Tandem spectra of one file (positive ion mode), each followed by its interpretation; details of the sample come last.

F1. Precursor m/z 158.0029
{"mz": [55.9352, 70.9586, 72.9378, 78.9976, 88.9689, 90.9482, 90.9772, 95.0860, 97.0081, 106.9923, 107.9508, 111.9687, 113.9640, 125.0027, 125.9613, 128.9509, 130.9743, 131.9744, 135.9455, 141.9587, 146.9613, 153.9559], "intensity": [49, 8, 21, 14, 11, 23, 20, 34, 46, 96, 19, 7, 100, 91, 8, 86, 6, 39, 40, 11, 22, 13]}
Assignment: Likely iron adduct ion: FeC5H10O2+. This scan alone may not settle the call. Confidence 0.95. tR 2.6 min.

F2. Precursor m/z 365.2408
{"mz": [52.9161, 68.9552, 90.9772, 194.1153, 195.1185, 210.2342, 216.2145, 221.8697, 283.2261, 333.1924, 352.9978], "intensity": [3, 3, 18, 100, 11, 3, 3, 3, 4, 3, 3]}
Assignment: Best ion formula, uncertain: C18H34N2NaO4+. Confidence 0.81. tR 2.7 min.
Assigned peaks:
- 194.1153 C9H17NNaO2+

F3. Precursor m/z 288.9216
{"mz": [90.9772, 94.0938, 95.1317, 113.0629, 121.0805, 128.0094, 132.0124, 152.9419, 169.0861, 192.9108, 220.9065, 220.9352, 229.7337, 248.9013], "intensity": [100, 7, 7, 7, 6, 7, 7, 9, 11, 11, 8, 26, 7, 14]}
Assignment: Reads as inorganic or metal-containing ion. Confidence 0.80. tR 2.5 min.

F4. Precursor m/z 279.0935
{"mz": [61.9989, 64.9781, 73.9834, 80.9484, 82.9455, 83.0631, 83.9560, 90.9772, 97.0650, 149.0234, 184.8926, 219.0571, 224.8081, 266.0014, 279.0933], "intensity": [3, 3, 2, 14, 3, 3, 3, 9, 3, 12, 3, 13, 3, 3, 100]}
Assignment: The ion is C18H16OP+. This scan alone may not settle the call. tR 2.7 min.

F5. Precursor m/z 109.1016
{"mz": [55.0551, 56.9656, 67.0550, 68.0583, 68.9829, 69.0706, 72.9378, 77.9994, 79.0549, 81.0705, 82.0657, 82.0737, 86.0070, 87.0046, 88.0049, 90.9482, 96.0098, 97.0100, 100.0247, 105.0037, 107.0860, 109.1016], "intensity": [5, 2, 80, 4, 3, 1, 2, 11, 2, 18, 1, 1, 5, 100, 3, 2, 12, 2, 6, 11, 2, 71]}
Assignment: The ion is C8H13+. This scan alone may not settle the call. tR 2.7 min.

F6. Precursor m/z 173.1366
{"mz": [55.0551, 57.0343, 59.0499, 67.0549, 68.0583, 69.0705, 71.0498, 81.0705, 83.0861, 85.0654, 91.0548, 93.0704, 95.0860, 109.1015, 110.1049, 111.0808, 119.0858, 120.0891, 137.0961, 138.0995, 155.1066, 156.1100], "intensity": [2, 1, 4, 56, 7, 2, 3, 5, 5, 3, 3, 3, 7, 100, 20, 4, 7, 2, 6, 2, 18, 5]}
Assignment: The ion is C9H18NO2+. What was isolated is the M+1 isotope of that ion. Confidence 0.98. tR 2.7 min.

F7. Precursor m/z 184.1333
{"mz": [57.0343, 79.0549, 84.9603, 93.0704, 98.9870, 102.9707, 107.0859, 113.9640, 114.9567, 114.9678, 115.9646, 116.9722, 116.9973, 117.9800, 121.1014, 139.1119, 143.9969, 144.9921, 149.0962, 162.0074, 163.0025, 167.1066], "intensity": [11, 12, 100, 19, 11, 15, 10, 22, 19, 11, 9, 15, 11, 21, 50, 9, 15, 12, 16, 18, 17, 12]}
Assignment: Ion C10H18NO2+, likely [M+NH4]+ of C10H14O2; structure open. Some main peaks are unassigned, so the spectrum may be mixed. tR 2.8 min.

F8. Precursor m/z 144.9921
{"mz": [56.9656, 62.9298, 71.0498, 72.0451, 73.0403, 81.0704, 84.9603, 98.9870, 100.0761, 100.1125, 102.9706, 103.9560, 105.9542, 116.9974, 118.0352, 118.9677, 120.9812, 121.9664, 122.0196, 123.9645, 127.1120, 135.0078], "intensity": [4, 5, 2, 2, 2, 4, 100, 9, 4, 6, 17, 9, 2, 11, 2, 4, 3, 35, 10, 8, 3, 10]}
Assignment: Reads as inorganic or metal-containing ion. Confidence 0.80. tR 2.7 min.

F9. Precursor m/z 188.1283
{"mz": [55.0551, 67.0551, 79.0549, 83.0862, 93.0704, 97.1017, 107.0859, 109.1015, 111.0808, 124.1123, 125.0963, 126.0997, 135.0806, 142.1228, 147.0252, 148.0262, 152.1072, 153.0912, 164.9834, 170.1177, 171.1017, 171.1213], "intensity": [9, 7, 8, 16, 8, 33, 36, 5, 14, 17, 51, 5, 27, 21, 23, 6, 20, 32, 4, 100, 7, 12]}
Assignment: Tentatively 9-amino-9-oxononanoic acid, NC(=O)CCCCCCCC(=O)O (C9H17NO3, [M+H]+). Class: Fatty Acyls. Confidence 0.51. tR 2.6 min.
Assigned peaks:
- 55.0551 C4H7+
- 67.0551 C5H7+
- 79.0549 C6H7+
- 83.0862 C6H11+
- 93.0704 C7H9+ (C2H9NO3 lost)
- 97.1017 C7H13+ (C2H5NO3 lost)
- 107.0859 C8H11+ (CH7NO3 lost)
- 109.1015 C8H13+ (CH5NO3 lost)
- 111.0808 C7H11O+ (C2H7NO2 lost)
- 124.1123 C8H14N+ (CH2O2 + H2O lost)
- 125.0963 C8H13O+ (CH5NO2 lost)
- 135.0806 C9H11O+ (2 H2O + NH3 lost)
- 142.1228 C8H16NO+ (CH2O2 lost)
- 152.1072 C9H14NO+ (2 H2O lost)
- 153.0912 C9H13O2+ (H2O + NH3 lost)
- 170.1177 C9H16NO2+ (H2O lost)
- 171.1017 C9H15O3+ (NH3 lost)
Candidates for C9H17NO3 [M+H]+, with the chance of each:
- 9-amino-9-oxononanoic acid, NC(=O)CCCCCCCC(=O)O: 51%
- 8-amino-7-oxononanoic acid, CC(N)C(=O)CCCCCC(=O)O: 7%
- 8-amino-2-methyl-8-oxooctanoic acid, CC(CCCCCC(N)=O)C(=O)O: 5%
- something else: 37%

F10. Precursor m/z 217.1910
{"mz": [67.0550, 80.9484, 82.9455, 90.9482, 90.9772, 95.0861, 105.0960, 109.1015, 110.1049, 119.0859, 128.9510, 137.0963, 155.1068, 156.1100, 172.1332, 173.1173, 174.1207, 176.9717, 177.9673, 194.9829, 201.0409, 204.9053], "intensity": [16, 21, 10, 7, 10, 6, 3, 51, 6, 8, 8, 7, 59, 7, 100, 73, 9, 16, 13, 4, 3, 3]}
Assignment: Best ion formula, uncertain: C11H25N2O2+. This ion alone may not settle the call. Some main peaks are unassigned, so the spectrum may be mixed. tR 2.6 min.

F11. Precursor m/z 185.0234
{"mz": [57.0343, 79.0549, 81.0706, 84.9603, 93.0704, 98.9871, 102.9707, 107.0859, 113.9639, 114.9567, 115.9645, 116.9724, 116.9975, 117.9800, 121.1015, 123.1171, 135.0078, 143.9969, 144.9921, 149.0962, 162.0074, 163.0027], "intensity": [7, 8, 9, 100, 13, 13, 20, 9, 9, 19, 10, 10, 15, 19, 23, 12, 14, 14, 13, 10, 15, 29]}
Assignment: Reads as inorganic or metal-containing ion. This scan alone may not settle the call. Confidence 0.78. tR 2.8 min.

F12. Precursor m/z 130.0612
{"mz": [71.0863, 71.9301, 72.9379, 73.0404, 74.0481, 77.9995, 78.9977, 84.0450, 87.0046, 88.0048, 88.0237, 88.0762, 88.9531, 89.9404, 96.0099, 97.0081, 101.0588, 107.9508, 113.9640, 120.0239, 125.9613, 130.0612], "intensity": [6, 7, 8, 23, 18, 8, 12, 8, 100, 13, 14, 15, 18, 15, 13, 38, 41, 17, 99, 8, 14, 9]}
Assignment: Best ion formula, uncertain: C4H8N3O2+. This spectrum alone may not be enough to confirm it. Some main peaks are unassigned, so the spectrum may be mixed. tR 2.7 min.

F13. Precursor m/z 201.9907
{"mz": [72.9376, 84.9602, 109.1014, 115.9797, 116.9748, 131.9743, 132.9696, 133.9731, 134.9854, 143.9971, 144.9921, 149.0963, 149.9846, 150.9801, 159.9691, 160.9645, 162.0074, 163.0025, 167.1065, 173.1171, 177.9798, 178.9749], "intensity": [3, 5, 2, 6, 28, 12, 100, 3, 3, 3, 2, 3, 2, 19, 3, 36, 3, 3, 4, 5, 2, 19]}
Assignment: Reads as inorganic or metal-containing ion. Confidence 0.80. tR 2.6 min.

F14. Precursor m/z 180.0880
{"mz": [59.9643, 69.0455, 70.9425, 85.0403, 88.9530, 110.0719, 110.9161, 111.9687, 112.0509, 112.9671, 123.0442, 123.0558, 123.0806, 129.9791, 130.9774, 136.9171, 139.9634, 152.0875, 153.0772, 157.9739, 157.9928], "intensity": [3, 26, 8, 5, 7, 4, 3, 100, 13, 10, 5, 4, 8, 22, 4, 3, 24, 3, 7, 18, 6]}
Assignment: By mass alone: 153.0772 C6H9N4O+, 123.0806 C8H11O+, 112.0509 C4H6N3O+, 85.0403 C3H5N2O+, 69.0455 C3H5N2+. tR 2.6 min.

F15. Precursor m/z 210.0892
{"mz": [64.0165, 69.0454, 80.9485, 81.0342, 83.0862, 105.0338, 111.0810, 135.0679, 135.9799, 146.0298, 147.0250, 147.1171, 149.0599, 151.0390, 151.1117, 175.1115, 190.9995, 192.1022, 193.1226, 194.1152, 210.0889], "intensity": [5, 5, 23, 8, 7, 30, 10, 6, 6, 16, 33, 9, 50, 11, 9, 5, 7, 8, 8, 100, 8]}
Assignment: The ion is C9H17KNO2+. This ion alone may not settle the call. Some main peaks are unassigned, so the spectrum may be mixed. tR 2.8 min.

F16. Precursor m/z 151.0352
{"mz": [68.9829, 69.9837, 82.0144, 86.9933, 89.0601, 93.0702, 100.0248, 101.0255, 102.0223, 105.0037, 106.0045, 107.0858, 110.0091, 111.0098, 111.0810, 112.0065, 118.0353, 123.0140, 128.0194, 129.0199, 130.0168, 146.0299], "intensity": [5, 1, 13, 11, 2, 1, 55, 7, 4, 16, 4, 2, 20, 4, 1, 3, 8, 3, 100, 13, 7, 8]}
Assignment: Likely magnesium adduct ion: MgC5H7N2O2+. Confidence 0.79. tR 2.5 min.

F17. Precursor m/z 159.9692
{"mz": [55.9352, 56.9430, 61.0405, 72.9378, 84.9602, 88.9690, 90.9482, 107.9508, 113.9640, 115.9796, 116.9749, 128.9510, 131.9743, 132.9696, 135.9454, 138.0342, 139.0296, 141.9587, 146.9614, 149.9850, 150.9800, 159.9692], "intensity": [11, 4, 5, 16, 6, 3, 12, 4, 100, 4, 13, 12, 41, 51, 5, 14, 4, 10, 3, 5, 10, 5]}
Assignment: Reads as inorganic or metal-containing ion. Confidence 0.80. tR 2.5 min.

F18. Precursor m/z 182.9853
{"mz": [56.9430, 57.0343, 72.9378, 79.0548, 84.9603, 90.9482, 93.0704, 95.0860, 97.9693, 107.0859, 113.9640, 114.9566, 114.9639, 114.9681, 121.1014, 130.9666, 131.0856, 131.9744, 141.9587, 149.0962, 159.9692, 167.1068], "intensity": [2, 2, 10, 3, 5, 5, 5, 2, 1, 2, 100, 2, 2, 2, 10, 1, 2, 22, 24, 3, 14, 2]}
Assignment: Reads as inorganic or metal-containing ion. Confidence 0.80. tR 2.8 min.

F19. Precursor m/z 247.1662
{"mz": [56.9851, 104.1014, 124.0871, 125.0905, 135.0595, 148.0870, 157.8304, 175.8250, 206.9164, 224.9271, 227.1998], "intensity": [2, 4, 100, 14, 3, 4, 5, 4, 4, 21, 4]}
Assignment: Best ion formula, uncertain: C11H23N2O4+. This scan alone may not settle the call. tR 2.6 min.

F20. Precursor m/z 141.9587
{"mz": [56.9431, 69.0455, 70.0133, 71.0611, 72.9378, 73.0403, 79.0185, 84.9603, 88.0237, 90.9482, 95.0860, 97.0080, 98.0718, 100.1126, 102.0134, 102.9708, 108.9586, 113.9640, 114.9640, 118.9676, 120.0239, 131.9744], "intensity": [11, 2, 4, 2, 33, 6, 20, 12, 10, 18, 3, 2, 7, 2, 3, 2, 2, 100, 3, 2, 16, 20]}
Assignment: Reads as inorganic or metal-containing ion. Confidence 0.80. tR 2.6 min.

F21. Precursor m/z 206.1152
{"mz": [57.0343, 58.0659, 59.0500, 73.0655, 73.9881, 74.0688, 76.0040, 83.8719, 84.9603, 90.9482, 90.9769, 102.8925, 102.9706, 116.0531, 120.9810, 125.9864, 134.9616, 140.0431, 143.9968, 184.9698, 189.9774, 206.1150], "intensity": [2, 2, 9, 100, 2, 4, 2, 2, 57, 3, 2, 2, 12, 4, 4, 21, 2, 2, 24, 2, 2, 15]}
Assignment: The ion is C10H17NNaO2+. This ion alone may not settle the call. tR 2.8 min.

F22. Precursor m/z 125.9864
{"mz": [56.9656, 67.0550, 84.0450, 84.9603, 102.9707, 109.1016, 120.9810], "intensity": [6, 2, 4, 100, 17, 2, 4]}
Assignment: Likely calcium adduct ion: CaC3H4NO2+. Confidence 0.65. tR 2.8 min.

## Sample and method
Instrument: Q Exactive
Study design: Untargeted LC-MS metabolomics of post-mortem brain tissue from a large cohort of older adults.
Sample metadata: run type: blank
Project: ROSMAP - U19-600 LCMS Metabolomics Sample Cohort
